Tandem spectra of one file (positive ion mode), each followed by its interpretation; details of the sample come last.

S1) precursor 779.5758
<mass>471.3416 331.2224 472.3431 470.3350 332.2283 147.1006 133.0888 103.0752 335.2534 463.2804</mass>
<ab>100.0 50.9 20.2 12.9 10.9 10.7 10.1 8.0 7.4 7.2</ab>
<label>"C28H48NaO4+" "C19H32NaO3+" "" "C28H47NaO4+•" "" "C7H15O3+" "" "C5H11O2+" "" "C28H40NaO4+"</label>
Interpretation: Tentative composition C47H80NaO7+. (p = 0.66). RT = 480 s

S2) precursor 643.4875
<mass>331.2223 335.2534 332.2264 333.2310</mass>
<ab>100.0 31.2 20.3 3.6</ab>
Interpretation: Formula candidates: C35H67N2O8+ 0.08. RT = 481 s

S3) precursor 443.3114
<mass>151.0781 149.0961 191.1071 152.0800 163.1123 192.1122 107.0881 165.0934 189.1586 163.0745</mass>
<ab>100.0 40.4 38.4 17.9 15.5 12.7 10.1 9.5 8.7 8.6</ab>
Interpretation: Tentative composition C28H43O4+. A better scan would help confirm this. Much of the strong signal is not assigned to this ion. RT = 484 s

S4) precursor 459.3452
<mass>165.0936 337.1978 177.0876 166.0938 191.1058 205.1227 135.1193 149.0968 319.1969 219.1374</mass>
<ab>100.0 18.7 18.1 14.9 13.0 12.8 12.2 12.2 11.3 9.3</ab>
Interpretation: Tentative composition C29H47O4+. Much of the strong signal is not assigned to this ion. RT = 501 s

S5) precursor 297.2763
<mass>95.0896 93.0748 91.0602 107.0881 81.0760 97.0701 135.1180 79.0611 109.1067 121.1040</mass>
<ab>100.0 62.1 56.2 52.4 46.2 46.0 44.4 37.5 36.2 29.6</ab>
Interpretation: Unassigned. RT = 506 s

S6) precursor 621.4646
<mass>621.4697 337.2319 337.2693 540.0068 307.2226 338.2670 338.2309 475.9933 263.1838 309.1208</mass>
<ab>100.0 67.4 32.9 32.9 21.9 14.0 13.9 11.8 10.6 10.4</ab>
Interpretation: Tentative composition C35H66NaO7+. A better scan would help confirm this. RT = 509 s

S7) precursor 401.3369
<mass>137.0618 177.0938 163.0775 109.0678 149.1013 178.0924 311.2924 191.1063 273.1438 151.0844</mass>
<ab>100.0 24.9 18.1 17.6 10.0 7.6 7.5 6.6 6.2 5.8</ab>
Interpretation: Tentative composition C27H45O2+. A better scan would help confirm this. Much of the strong signal is not assigned to this ion. RT = 521 s

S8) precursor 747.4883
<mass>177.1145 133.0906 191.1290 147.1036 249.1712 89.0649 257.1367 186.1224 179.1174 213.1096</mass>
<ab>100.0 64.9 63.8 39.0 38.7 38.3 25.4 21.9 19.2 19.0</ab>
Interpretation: Tentative composition C41H73NaO8P+. Another ion of the same compound would help confirm this. Much of the strong signal is not assigned to this ion. RT = 542 s

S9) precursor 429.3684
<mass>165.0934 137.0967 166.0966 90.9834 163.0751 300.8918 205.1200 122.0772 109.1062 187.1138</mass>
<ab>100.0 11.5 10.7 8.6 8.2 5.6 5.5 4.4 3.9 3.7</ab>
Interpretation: Tentative composition C29H49O2+. A better scan would help confirm this. Much of the strong signal is not assigned to this ion. RT = 557 s

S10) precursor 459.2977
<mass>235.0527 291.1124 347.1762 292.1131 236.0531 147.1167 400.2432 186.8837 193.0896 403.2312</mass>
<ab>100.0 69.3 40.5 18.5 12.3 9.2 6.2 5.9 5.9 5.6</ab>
<label>"C12H12O3P+" "" "C20H28O3P+" "" "" "C11H15+" "" "" "" ""</label>
Interpretation: Tentative composition C28H44O3P+. Another ion of the same compound would help confirm this. (p = 0.51). RT = 580 s

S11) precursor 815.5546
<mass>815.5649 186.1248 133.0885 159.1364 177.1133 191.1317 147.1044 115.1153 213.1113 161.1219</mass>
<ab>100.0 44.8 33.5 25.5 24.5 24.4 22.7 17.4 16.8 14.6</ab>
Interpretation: Tentative composition C46H81NaO8P+. Another ion of the same compound would help confirm this. RT = 607 s

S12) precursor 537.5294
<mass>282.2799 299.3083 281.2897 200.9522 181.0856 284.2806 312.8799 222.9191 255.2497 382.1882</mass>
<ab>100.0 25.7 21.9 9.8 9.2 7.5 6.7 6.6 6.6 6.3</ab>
<label>"C18H36NO+" "C18H39N2O+" "" "" "" "" "" "" "" ""</label>
Interpretation: Tentative composition C34H69N2O2+. A better scan would help confirm this. (p = 0.89). RT = 609 s.
Chance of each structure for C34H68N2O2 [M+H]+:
  N-[2-(hexadecanoylamino)ethyl]hexadecanamide, CCCCCCCCCCCCCCCC(=O)NCCNC(=O)CCCCCCCCCCCCCCC, p=33%
  2-hexyl-N-[2-(2-hexyldecanoylamino)ethyl]decanamide, CCCCCCCCC(CCCCCC)C(=O)NCCNC(=O)C(CCCCCC)CCCCCCCC, p=4%
  none of these, p=63%

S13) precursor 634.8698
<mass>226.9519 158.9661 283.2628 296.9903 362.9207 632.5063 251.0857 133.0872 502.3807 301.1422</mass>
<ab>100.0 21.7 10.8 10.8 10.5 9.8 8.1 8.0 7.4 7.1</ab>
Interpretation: Reads as inorganic or metal-containing ion. A better scan would help confirm this. (p = 0.78). RT = 616 s

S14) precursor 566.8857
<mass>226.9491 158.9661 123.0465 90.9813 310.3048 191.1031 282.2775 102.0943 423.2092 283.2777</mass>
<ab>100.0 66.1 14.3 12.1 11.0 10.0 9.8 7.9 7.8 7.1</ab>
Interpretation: Reads as salt cluster ion (C8O8F12Na5+). A better scan would help confirm this. (p = 0.80). RT = 630 s

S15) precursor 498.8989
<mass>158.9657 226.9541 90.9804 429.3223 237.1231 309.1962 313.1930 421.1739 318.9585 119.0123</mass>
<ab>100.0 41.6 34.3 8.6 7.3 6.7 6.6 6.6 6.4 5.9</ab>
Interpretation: Reads as salt cluster ion (C7H3O10F6Na6+). (p = 0.96). RT = 632 s

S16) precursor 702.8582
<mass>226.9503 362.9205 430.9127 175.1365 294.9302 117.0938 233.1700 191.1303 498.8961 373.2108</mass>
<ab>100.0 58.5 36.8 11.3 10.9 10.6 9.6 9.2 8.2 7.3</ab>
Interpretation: Reads as salt cluster ion (C7H14O21P2Na9+). A better scan would help confirm this. (p = 0.79). RT = 643 s

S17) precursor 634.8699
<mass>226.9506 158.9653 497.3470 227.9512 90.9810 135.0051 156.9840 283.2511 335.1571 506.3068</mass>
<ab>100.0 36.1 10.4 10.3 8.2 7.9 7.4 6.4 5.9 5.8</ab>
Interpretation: Reads as inorganic or metal-containing ion. A better scan would help confirm this. (p = 0.76). RT = 647 s

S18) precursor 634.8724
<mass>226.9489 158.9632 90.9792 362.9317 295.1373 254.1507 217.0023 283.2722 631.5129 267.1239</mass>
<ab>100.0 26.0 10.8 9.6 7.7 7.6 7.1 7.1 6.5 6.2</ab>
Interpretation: Reads as inorganic or metal-containing ion. A better scan would help confirm this. (p = 0.78). RT = 677 s

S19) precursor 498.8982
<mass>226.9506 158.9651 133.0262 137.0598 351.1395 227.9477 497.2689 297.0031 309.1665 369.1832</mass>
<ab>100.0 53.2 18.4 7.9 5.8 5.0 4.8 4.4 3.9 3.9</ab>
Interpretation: Reads as inorganic or metal-containing ion. (p = 0.80). RT = 696 s

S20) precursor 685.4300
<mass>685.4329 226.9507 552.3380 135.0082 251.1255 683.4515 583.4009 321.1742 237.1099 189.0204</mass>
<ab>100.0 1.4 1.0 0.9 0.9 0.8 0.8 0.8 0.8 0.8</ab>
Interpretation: Tentative composition C42H63NaO4P+. Another ion of the same compound would help confirm this. RT = 717 s

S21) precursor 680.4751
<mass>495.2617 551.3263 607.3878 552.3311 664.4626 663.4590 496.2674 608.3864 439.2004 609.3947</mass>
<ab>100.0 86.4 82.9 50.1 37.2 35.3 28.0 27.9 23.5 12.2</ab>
<label>"" "C34H48O4P+" "C38H56O4P+ (loss of C4H11N)" "" "C42H65O4P+•" "C42H64O4P+ (loss of NH3)" "" "C37H55NO4P+ (loss of C5H12)" "" ""</label>
Interpretation: Tentative composition C42H67NO4P+. Likely class: Organic phosphoric acids and derivatives. (p = 0.86). RT = 721 s

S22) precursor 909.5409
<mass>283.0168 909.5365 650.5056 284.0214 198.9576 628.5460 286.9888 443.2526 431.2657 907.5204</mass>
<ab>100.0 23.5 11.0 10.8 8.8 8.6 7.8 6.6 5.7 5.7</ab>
<label>"" "" "" "" "" "" "" "" "C22H39O8+" ""</label>
Interpretation: Ion C47H83NaO13P+, likely [M+Na]+ of C47H83O13P; structure open. Likely class: Glycerophospholipids. (p = 0.74). RT = 791 s

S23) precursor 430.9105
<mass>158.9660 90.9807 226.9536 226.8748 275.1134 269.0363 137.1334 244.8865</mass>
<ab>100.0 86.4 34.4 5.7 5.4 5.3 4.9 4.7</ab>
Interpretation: Reads as inorganic or metal-containing ion. (p = 0.80). RT = 796 s

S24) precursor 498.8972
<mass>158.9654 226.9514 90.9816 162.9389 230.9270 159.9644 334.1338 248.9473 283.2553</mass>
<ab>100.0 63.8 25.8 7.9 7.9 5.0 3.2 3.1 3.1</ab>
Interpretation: Reads as salt cluster ion (C7H3O10F6Na6+). (p = 0.96). RT = 797 s

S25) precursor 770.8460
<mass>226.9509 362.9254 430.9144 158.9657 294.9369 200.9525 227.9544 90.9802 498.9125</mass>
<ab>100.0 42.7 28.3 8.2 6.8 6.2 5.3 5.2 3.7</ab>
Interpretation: Reads as salt cluster ion (C11H7O18F6Na10+). A better scan would help confirm this. (p = 0.88). RT = 797 s

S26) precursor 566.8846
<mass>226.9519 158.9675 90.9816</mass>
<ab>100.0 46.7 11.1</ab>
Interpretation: Reads as inorganic or metal-containing ion. (p = 0.80). RT = 799 s

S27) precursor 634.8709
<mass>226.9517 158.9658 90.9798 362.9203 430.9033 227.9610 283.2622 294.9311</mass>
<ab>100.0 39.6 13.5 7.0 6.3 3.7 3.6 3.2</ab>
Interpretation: Reads as inorganic or metal-containing ion. (p = 0.80). RT = 799 s

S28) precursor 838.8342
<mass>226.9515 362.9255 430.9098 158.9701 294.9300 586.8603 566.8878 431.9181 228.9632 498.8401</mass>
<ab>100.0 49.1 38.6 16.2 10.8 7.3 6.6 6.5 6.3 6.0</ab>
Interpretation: Reads as salt cluster ion (C9H8O17F12P2Na7+). (p = 0.76). RT = 799 s

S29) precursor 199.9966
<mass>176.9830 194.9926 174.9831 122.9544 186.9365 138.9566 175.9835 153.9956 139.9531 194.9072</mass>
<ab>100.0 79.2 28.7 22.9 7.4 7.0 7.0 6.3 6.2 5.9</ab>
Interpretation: Reads as inorganic or metal-containing ion. (p = 0.80). RT = 822 s

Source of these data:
Organism or sample type: Mus musculus
Instrument: maXis 4G
Sample metadata: extract: methanol-water (7:3); treatment: taurocholic acid gavage; time: time point 1; material: feces
Data set: Bile acids gavage experiment
